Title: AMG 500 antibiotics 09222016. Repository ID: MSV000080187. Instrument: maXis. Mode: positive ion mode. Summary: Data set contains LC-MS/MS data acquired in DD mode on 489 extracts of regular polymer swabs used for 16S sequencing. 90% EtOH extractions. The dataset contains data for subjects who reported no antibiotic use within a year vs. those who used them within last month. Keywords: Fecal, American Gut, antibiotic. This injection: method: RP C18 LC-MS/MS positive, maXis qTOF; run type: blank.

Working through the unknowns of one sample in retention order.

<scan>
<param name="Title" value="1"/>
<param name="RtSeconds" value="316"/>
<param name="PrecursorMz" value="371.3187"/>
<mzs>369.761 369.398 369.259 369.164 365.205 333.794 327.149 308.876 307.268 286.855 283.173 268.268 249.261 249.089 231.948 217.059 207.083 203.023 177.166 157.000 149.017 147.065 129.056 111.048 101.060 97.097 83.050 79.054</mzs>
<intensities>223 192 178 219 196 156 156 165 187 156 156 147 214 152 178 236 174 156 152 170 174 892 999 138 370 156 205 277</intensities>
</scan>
No annotation.

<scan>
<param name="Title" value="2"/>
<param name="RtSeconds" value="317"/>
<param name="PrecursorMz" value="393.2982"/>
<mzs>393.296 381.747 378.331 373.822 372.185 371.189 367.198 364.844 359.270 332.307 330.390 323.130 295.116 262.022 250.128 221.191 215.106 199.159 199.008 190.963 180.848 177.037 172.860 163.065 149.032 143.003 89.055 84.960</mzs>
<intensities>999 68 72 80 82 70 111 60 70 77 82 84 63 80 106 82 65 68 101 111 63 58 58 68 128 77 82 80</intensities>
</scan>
Tentative composition C22H42NaO4+. This ion alone may not settle the call.

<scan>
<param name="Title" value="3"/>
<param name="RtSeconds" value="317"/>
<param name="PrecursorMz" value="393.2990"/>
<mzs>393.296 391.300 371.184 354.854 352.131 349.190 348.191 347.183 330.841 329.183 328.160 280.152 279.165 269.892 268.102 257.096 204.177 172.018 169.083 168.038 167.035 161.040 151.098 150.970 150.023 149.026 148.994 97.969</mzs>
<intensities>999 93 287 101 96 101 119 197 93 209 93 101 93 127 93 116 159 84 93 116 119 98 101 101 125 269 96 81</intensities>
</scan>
Tentative composition C22H42NaO4+. This ion alone may not settle the call. Some main peaks are unassigned, so the spectrum may be mixed.

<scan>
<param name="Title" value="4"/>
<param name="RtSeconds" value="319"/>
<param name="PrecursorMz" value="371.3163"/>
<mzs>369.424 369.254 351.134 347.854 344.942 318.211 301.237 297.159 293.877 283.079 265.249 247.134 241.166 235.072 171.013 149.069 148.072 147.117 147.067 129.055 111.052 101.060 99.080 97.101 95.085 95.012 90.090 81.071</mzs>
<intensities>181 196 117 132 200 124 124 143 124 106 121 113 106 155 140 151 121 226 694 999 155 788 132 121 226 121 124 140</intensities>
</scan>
Tentative composition C22H43O4+.

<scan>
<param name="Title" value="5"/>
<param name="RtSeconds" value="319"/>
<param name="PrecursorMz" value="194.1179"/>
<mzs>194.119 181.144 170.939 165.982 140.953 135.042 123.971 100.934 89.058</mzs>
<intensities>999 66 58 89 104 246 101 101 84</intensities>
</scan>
Tentative composition C11H16NO2+.

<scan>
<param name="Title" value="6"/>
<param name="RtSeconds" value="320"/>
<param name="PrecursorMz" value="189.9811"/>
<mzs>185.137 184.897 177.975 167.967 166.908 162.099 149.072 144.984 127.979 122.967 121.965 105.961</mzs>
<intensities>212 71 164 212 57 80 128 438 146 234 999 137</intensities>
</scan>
Likely inorganic or metal-containing ion. This scan alone may not settle the call.

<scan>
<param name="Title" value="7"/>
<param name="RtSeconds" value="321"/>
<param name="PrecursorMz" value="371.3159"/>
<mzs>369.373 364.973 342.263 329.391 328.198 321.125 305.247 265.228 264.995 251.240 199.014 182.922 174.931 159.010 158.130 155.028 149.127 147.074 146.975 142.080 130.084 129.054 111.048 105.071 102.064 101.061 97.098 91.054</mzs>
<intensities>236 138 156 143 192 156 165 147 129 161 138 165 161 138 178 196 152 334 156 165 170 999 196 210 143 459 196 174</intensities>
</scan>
Tentative composition C22H43O4+. Some main peaks are unassigned, so the spectrum may be mixed.

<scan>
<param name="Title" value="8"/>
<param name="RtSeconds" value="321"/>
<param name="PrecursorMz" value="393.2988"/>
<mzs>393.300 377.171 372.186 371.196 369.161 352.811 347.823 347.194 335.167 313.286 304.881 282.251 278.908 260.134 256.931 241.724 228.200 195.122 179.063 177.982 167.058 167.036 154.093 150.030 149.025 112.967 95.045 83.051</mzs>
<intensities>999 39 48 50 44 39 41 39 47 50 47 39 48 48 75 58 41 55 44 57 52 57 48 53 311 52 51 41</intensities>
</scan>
Tentative composition C22H42NaO4+. This ion alone may not settle the call.

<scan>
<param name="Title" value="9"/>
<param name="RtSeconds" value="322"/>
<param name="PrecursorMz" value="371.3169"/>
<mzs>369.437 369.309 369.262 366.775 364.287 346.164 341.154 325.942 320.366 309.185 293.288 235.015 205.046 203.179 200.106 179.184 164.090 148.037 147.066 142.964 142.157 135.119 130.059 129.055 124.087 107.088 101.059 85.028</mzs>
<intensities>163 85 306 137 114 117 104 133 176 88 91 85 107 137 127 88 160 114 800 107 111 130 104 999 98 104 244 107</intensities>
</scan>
Tentative composition C22H43O4+.

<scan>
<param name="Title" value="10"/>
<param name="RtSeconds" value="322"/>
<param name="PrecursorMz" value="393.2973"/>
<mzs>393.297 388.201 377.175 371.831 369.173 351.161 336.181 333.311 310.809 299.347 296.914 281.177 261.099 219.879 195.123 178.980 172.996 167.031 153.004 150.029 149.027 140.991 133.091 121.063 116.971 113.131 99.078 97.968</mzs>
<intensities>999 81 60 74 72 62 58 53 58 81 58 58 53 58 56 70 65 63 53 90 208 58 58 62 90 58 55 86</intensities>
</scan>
Tentative composition C22H42NaO4+. This ion alone may not settle the call.

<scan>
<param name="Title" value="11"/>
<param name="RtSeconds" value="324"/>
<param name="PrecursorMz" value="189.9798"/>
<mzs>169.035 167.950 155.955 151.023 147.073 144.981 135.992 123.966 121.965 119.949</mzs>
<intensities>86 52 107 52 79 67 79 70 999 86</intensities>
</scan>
Likely inorganic or metal-containing ion.

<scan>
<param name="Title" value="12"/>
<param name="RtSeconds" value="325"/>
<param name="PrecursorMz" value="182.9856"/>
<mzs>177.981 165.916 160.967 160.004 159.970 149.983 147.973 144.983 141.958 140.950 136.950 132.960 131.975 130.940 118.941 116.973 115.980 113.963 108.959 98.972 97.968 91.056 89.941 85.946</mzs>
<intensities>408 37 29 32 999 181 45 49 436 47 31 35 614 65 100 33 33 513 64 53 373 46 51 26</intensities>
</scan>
Likely inorganic or metal-containing ion.

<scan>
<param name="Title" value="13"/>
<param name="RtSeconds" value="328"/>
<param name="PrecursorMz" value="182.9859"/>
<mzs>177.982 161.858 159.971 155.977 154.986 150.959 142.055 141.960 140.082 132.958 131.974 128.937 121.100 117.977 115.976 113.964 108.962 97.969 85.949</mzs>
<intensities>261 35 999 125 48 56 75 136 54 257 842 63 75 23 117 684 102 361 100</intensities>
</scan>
Likely inorganic or metal-containing ion.

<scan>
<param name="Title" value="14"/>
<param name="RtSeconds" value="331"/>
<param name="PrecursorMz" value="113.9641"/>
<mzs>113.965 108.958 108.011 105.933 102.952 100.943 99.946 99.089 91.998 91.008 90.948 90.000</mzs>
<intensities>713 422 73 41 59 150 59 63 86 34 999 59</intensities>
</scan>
Likely inorganic or metal-containing ion.

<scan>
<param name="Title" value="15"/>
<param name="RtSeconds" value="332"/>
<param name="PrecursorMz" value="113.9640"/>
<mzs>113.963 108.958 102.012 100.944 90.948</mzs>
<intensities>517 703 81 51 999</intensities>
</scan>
Probably not a sample metabolite as such: iron adduct ion, FeC2H4NO+.

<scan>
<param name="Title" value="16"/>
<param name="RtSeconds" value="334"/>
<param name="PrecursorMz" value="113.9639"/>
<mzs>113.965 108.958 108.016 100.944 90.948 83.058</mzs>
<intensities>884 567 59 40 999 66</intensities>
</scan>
Probably not a sample metabolite as such: iron adduct ion, FeC2H4NO+. This scan alone may not settle the call.

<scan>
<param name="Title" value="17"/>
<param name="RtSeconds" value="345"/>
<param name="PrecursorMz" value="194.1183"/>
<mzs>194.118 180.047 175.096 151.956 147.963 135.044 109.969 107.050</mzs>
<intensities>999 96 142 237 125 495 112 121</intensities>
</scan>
Tentative composition C11H16NO2+.

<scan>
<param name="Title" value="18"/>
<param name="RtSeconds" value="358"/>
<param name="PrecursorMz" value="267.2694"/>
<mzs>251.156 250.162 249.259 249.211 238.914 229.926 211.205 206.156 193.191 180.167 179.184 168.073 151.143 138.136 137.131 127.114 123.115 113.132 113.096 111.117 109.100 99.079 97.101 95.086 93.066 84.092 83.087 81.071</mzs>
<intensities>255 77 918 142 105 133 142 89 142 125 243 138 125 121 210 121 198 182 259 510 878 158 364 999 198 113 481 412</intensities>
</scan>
Tentative composition C18H35O+. May be an in-source fragment.
Peak formulas, by exact mass: m/z 95.086 C7H11+; m/z 97.101 C7H13+; m/z 109.100 C8H13+; m/z 111.117 C8H15+; m/z 113.096 C7H13O+; m/z 113.132 C8H17+; m/z 211.205 C14H27O+ (loss of C4H8); m/z 249.259 C18H33+ (loss of H2O)

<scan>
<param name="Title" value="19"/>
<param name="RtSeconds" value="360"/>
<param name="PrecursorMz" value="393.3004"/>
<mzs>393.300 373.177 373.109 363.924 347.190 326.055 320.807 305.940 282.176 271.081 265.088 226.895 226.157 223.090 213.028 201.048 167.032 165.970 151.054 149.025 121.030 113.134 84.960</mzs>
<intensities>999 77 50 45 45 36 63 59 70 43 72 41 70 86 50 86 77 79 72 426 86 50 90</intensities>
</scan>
Tentative composition C24H41O4+. This scan alone may not settle the call.
